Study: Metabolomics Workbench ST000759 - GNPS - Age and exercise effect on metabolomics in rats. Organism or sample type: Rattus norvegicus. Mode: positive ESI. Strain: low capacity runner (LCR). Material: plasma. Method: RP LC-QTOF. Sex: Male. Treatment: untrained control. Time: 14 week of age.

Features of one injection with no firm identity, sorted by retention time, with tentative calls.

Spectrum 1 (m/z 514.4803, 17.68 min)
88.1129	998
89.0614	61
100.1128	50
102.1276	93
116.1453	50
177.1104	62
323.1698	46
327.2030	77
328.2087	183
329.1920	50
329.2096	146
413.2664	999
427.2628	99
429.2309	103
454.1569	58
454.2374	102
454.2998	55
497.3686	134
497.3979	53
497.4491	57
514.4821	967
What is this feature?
Low-mass fragments fit 102.1276 C6H16N+, 88.1129 C5H14N+. No confident formula. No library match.

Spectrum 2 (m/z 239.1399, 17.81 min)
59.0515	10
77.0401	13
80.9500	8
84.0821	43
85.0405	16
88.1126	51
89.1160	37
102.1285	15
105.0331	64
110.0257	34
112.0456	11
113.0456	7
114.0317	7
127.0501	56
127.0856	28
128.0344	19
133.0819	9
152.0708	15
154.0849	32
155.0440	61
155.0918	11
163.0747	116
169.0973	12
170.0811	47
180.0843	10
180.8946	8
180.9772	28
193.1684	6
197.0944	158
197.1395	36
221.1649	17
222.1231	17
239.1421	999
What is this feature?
Neutral losses: C3H6 to 197.0944. Low-mass fragments fit 128.0344 C5H6NO3+, 127.0501 C5H7N2O2+, 88.1126 C5H14N+. No confident formula. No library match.

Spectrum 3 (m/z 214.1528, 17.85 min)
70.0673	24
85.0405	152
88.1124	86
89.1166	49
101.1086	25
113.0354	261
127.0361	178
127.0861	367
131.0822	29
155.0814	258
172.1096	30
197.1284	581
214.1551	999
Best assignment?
Low-mass fragments fit 88.1124 C5H14N+. No confident formula. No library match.

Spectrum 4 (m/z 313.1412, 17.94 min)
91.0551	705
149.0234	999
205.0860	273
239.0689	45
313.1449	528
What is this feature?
Likely Benzyl butyl phthalate, CCCCOC(=O)c1ccccc1C(=O)OCc1ccccc1 or a close isomer (C19H20O4, [M+H]+). Likely class: Benzene and substituted derivatives.
Ranked candidates for C19H20O4 [M+H]+: Benzyl butyl phthalate, CCCCOC(=O)c1ccccc1C(=O)OCc1ccccc1 0.45; none of these 0.55

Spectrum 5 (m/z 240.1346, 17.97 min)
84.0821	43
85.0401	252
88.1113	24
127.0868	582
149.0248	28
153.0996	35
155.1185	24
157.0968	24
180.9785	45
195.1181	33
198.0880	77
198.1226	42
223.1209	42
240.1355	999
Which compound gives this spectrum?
Neutral losses: C3H6 to 198.0880. Fragment formulas: 127.0868 C6H11N2O+, 85.0401 C3H5N2O+. Ion formula probably C11H18N3O3+.

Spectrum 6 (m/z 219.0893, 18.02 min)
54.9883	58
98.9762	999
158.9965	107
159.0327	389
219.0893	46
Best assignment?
Reads as metal adduct ion.

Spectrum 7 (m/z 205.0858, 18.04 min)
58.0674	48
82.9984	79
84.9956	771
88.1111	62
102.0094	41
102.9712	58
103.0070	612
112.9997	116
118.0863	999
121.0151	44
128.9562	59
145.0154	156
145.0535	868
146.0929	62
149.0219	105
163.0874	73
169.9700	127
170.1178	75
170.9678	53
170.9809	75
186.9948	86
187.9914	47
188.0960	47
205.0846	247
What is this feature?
Ion formula probably C12H13O3+. The call may need more than this one scan. Some main peaks are unassigned, so the spectrum may be mixed.

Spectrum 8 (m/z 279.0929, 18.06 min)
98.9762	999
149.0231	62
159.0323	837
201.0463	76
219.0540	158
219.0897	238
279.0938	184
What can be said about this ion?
Reads as metal adduct ion.

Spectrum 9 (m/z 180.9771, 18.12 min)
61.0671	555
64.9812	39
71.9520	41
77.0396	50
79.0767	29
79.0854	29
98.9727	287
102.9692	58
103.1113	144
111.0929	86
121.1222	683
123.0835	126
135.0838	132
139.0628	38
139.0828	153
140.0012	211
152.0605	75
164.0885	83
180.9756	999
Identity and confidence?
No confident formula. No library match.

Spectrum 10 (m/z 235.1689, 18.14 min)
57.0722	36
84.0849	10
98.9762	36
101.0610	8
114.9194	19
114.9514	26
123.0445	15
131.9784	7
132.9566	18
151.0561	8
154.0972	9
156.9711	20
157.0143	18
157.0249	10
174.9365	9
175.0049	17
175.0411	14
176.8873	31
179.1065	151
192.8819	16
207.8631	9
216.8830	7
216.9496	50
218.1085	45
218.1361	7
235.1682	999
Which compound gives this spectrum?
Neutral losses: C4H8 to 179.1065. Likely formula C15H22O2 ([M+H]+, ion C15H23O2+).

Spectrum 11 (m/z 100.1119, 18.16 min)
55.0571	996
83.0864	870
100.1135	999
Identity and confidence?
Neutral losses: NH3 to 83.0864. Ion formula probably C6H14N+. A better scan would help confirm this.

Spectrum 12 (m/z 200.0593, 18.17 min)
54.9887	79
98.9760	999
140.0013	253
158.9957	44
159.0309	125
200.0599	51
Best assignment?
Probably not a sample metabolite as such: calcium adduct ion, CaC7H14NO3+.

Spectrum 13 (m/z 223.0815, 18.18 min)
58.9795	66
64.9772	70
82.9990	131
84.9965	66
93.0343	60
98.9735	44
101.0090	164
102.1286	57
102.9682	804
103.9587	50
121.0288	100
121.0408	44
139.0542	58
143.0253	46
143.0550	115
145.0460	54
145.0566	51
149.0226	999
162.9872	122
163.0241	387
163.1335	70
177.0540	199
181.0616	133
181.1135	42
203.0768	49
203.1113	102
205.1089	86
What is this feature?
Low-mass fragments fit 93.0343 C6H5O+. No confident formula. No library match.

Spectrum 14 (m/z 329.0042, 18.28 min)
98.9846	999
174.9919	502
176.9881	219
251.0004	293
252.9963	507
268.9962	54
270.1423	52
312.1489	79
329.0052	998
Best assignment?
No confident formula. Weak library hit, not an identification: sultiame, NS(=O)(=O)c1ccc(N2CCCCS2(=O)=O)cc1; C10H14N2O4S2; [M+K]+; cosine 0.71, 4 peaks.

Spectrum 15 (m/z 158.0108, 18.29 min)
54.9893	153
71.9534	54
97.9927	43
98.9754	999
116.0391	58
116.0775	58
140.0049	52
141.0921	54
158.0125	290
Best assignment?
Reads as inorganic or metal-containing ion.
